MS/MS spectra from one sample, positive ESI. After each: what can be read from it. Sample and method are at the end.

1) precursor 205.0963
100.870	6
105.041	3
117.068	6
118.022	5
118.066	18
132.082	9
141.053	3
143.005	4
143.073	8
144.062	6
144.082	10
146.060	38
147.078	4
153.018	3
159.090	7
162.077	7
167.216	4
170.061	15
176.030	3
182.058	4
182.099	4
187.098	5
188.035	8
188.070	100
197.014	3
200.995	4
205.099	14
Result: [M+H]+ of C11H12N2O2, probably Tryptophan, NC(Cc1c[nH]c2ccccc12)C(=O)O. A better scan would help confirm this. (p = 0.81). It comes off at 52 s.
Candidates for C11H12N2O2 [M+H]+, with the chance of each: Tryptophan, NC(Cc1c[nH]c2ccccc12)C(=O)O 0.81; other 0.19
Peaks: m/z 146.060 C9H8NO+; m/z 159.090 C10H11N2+ tryptophan immonium; m/z 188.070 C11H10NO2+; m/z 205.099 precursor

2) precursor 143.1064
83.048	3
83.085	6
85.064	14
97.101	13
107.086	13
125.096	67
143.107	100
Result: Ion C8H15O2+, likely [M+H]+ of C8H14O2; structure open. A better scan would help confirm this. (p = 0.92). It comes off at 57 s.
Candidates for C8H14O2 [M+H]+, with the chance of each: gamma-Octanolactone, CCCCC1CCC(=O)O1 0.09; 3,6-Octanedione, CCC(=O)CCC(=O)CC 0.04; 6-methylheptane-2,5-dione, CC(=O)CCC(=O)C(C)C 0.03; 3-methylheptane-2,6-dione, CC(=O)CCC(C)C(C)=O 0.03; 2,5-Octanedione, CCCC(=O)CCC(C)=O 0.03; other 0.78
Peaks: m/z 83.048 C5H7O+; m/z 83.085 C6H11+; m/z 85.064 C5H9O+; m/z 97.101 C7H13+; m/z 125.096 C8H13O+; m/z 143.107 precursor

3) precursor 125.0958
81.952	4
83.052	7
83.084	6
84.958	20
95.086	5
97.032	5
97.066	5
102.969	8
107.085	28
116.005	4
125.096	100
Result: Ion C8H13O+, likely [M+H]+ of C8H12O; structure open. It comes off at 57 s.

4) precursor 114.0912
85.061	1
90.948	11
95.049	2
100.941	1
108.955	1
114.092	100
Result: The ion is C6H12NO+. A better scan would help confirm this. It comes off at 59 s.

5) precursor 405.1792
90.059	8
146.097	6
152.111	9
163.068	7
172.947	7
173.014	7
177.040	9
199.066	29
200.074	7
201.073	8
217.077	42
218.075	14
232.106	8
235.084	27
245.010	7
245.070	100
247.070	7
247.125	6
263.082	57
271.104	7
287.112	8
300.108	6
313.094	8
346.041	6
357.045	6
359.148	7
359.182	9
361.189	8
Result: Tentative composition C24H25N2O4+. A better scan would help confirm this. (p = 0.69). It comes off at 60 s.
Peaks: m/z 146.097 C10H12N+; m/z 217.077 C15H9N2+; m/z 235.084 C12H13NO4+•; m/z 245.070 C16H9N2O+; m/z 263.082 C16H11N2O2+; m/z 361.189 C23H25N2O2+

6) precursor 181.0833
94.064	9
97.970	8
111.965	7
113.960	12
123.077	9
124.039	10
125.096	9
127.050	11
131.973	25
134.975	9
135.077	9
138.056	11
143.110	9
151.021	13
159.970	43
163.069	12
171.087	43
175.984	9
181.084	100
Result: Tentative composition C8H14NaO3+. This ion alone may not settle the call. It comes off at 61 s.

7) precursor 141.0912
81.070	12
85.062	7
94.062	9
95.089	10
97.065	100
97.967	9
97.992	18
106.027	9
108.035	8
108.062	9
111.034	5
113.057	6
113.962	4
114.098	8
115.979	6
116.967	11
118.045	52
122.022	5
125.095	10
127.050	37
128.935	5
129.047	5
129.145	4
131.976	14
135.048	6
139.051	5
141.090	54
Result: Tentative composition C8H13O2+. A better scan would help confirm this. It comes off at 63 s.

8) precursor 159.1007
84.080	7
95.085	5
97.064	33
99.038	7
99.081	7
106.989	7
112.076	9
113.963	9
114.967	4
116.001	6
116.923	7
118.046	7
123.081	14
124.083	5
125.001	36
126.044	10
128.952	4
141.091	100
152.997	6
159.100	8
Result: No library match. Formula: undetermined. Precursor loses H2O to 141.091. Small ions: 141.091 C8H13O2+, 112.076 C6H10NO+, 95.085 C7H11+. It comes off at 68 s.

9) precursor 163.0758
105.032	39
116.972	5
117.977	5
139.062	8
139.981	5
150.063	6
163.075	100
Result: Tentative composition C10H11O2+. A better scan would help confirm this. It comes off at 69 s.

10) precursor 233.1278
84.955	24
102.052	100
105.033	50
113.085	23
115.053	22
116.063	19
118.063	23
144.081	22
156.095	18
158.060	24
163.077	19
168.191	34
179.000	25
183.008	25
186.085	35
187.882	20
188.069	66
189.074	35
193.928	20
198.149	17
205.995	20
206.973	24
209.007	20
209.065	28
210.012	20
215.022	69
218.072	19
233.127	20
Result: Tentative composition C13H17N2O2+. A better scan would help confirm this. It comes off at 77 s.

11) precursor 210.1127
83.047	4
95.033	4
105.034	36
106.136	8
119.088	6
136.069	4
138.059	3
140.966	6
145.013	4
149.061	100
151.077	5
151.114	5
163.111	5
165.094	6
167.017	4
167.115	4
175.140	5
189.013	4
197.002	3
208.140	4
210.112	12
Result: The ion is C11H16NO3+. A better scan would help confirm this. It comes off at 88 s.

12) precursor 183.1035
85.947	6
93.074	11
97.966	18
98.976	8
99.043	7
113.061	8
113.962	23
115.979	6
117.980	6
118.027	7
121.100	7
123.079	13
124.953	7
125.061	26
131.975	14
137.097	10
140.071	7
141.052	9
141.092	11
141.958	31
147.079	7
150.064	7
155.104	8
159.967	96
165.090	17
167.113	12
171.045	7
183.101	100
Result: Likely inorganic or metal-containing ion. A better scan would help confirm this. (p = 0.78). It comes off at 89 s.

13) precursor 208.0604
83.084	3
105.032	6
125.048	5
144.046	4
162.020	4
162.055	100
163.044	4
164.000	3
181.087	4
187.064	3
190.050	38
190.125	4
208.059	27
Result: Ion C10H10NO4+, likely [M+H]+ of C10H9NO4; structure open. A better scan would help confirm this. (p = 0.88). It comes off at 95 s.
Peaks: m/z 162.055 C9H8NO2+; m/z 190.050 C10H8NO3+; m/z 208.059 precursor

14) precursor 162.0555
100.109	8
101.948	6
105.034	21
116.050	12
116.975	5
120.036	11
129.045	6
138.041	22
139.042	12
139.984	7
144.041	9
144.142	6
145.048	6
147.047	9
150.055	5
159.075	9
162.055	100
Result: Tentative composition C9H8NO2+. A better scan would help confirm this. It comes off at 97 s.

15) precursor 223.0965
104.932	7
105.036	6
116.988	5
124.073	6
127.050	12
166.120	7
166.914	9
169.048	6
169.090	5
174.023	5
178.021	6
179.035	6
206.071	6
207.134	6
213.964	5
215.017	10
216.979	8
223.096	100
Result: Tentative composition C12H15O4+. A better scan would help confirm this. It comes off at 97 s.

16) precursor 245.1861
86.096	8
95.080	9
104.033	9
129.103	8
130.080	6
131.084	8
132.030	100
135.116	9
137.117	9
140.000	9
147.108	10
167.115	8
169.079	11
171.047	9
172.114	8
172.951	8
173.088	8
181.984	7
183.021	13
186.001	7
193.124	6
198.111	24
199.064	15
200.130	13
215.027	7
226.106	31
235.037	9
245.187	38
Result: Tentative composition C12H25N2O3+. A better scan would help confirm this. Much of the strong signal is not assigned to this ion. It comes off at 102 s.

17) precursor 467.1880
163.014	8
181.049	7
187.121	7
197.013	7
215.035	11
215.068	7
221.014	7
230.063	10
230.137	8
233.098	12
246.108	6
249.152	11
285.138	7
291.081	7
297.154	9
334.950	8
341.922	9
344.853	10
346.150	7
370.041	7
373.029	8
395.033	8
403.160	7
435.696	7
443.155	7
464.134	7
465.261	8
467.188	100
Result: Tentative composition C21H32NaO10+. A better scan would help confirm this. It comes off at 103 s.

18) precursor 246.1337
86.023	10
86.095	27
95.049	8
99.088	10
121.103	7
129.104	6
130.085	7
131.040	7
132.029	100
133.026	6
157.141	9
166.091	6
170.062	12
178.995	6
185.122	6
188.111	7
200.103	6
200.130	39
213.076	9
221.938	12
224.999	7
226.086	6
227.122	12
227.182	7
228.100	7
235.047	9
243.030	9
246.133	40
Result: Ion C11H20NO5+, likely [M+H]+ of C11H19NO5; structure open. Likely class: Carboxylic acids and derivatives. (p = 0.82). It comes off at 104 s.
Peaks: m/z 86.023 C3H4NO2+; m/z 86.095 C5H12N+; m/z 95.049 C6H7O+; m/z 132.029 C4H6NO4+; m/z 246.133 precursor

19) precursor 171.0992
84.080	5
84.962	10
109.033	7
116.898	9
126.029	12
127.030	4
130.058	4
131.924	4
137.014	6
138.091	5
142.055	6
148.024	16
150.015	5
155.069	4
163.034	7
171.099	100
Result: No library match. Formula: undetermined. It comes off at 107 s.

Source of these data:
Source: Homo sapiens
Mass spectrometer: maXis
Study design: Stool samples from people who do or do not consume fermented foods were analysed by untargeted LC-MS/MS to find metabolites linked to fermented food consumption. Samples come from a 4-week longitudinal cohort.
Material: feces
Data set: Danone fermentation study
